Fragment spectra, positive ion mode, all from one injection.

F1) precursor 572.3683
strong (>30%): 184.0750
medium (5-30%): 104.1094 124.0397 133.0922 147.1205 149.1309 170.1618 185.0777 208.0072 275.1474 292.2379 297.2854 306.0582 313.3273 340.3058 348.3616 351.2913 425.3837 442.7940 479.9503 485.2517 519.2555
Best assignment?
Best ion formula, uncertain: C30H55NO7P+. This scan alone may not settle the call. Eluted at 6.9 min.

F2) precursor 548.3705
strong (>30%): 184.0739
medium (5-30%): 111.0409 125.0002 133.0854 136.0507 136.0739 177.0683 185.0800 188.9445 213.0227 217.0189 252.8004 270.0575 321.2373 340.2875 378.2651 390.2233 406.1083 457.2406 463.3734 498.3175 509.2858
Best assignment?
Best ion formula, uncertain: C28H55NO7P+. Likely class: Glycerophospholipids. Eluted at 7.0 min.
Annotated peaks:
  125.0002 = C2H6O4P+
  177.0683 = C7H14O3P+
  184.0739 = C5H15NO4P+
  340.2875 = C20H38NO3+

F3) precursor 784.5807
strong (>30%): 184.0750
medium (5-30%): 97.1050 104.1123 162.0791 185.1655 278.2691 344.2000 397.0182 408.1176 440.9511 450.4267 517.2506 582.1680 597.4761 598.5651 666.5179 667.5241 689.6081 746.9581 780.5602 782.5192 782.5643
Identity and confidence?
Tentatively the lipid PC 36:3 (C44H82NO8P, [M+H]+). This scan alone may not settle the call. Eluted at 7.1 min.
Annotated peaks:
  666.5179 = C39H73NO5P+
  689.6081 = C44H81O5+

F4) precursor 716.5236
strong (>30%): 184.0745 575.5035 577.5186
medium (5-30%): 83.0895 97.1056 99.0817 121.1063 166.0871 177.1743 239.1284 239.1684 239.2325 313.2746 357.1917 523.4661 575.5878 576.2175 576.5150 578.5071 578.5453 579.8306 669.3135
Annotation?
Best ion formula, uncertain: C39H75NO8P+. Likely class: Glycerophospholipids. Eluted at 8.3 min.
Annotated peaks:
  99.0817 = C6H11O+
  166.0871 = C9H12NO2+
  239.1284 = C13H19O4+
  313.2746 = C19H37O3+
  575.5035 = C37H67O4+
  577.5186 = C37H69O4+

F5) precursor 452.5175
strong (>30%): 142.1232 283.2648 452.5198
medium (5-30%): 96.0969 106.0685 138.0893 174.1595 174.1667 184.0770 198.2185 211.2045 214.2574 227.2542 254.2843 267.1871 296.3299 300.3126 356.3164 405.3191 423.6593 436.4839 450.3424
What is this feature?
Best ion formula, uncertain: C31H66N+. This scan alone may not settle the call. Much of the strong signal is not assigned to this ion. Eluted at 10.2 min.

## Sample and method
Study organism: Homo sapiens
MS platform: maXis
Preparation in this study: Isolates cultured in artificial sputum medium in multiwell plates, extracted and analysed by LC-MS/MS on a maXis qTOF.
Medium: artificial sputum medium
Material: culture
Data set: CF Strains ASM Media
MassIVE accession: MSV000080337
